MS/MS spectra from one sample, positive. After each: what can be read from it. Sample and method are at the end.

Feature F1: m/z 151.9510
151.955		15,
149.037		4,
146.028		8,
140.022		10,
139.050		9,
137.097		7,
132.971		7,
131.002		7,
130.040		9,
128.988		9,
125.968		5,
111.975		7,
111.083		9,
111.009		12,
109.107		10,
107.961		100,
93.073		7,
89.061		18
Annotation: Mass differences fit CO2 to 107.961. Formula: undetermined. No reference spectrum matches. It comes off at 3.7 min.

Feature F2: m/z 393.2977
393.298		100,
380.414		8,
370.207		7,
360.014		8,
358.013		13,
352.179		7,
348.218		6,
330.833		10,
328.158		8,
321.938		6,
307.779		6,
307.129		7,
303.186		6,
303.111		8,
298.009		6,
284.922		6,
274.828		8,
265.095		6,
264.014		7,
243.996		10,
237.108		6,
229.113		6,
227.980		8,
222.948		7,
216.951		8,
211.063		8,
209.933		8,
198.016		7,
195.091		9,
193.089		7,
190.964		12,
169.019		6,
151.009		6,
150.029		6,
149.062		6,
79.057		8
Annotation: Tentative composition C22H42NaO4+. Another ion of the same compound would help confirm this. It comes off at 3.7 min.

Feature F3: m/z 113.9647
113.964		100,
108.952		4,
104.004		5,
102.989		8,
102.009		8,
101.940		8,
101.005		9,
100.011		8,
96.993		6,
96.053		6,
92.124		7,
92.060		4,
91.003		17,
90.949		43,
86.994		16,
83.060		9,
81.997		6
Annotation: Reads as iron adduct ion (FeC2H4NO+). A better scan would help confirm this. Estimated probability 0.91. It comes off at 3.6 min.

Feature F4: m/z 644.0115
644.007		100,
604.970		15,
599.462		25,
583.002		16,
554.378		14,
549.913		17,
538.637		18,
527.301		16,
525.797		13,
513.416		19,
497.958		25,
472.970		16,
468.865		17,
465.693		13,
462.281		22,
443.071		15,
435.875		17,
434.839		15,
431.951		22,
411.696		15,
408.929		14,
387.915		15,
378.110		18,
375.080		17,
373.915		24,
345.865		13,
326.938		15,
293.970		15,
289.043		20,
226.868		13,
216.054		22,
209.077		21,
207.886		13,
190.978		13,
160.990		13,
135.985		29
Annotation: Likely inorganic or metal-containing ion. Estimated probability 0.65. It comes off at 3.6 min.

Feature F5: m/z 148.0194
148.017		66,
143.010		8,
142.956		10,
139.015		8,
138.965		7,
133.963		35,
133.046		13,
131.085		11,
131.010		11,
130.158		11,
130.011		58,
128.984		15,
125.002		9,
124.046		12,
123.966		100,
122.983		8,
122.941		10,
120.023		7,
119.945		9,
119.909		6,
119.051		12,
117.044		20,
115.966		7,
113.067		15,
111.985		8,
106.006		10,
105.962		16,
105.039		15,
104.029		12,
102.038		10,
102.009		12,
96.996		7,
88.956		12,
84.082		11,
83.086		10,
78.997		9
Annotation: Formula: undetermined. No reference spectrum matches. It comes off at 3.5 min.

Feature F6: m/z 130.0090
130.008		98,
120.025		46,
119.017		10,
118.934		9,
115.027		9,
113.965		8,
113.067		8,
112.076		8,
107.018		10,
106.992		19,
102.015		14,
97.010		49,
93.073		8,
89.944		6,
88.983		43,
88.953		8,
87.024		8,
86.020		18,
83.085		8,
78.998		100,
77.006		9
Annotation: Mass differences fit CO to 102.015, CO2 to 86.020. Formula: undetermined. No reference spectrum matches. It comes off at 3.6 min.

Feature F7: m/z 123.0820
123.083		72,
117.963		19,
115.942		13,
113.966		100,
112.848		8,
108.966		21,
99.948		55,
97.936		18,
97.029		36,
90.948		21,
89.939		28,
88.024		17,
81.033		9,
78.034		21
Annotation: Formula: undetermined. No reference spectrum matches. It comes off at 3.6 min.

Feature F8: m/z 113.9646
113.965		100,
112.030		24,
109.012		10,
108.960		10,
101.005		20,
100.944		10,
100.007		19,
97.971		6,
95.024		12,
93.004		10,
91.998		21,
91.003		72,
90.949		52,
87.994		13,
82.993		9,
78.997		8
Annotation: Reads as iron adduct ion (FeC2H4NO+). A better scan would help confirm this. Estimated probability 0.93. It comes off at 3.6 min.

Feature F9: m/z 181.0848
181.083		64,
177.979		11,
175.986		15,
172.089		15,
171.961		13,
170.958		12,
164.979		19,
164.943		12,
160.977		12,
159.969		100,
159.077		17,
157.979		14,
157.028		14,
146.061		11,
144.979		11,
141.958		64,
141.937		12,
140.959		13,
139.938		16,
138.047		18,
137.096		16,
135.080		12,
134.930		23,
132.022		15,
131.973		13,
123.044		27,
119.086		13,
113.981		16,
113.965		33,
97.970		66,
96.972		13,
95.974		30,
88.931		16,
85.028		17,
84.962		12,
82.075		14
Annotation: Mass differences fit CO2 to 137.096, CH2O2 to 135.080. Formula: undetermined. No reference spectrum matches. It comes off at 3.7 min.

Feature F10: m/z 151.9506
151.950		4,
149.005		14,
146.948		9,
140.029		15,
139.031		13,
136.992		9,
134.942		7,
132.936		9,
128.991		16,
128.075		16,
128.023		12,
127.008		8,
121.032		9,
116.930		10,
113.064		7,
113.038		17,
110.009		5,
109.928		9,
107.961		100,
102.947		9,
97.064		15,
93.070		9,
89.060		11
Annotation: Mass differences fit CO2 to 107.961. Formula: undetermined. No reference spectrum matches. It comes off at 3.6 min.

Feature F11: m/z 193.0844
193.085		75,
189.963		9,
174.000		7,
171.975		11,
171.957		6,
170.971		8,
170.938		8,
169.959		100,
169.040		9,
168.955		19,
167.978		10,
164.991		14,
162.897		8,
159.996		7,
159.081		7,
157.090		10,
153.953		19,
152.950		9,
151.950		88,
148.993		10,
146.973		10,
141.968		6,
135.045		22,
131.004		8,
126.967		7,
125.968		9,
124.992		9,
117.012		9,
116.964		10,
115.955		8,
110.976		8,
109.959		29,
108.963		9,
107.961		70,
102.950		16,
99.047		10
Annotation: Likely inorganic or metal-containing ion. A better scan would help confirm this. Estimated probability 0.78. It comes off at 3.7 min.

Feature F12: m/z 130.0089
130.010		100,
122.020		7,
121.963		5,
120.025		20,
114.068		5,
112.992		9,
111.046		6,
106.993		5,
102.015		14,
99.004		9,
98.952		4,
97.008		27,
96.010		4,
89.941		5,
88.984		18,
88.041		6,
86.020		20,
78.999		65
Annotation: Mass differences fit CO to 102.015, CO2 to 86.020. Formula: undetermined. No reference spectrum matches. It comes off at 3.6 min.

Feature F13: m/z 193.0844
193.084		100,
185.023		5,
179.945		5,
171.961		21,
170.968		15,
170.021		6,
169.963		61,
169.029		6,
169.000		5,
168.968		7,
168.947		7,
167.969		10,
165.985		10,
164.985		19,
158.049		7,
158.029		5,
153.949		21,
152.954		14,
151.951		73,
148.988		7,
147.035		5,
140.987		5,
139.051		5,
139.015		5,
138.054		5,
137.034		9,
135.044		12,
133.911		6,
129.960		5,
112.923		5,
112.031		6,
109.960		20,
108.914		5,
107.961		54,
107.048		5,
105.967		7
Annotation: Likely inorganic or metal-containing ion. Estimated probability 0.80. It comes off at 3.7 min.

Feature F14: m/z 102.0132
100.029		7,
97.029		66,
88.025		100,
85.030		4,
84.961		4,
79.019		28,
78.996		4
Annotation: Formula: undetermined. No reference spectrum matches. It comes off at 3.6 min.

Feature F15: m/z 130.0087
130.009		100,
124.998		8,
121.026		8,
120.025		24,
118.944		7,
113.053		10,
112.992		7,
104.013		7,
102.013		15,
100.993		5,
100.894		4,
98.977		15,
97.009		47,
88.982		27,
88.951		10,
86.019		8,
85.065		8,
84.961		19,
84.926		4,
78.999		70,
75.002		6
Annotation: Mass differences fit CO2 to 86.019. Formula: undetermined. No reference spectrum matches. It comes off at 3.6 min.

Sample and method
Organism or sample type: Mus musculus
Instrument: maXis 4G
Preparation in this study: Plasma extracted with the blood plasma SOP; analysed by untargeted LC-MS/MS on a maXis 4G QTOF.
Group: germ-free mouse
Study: Nobel twin study blood plasma
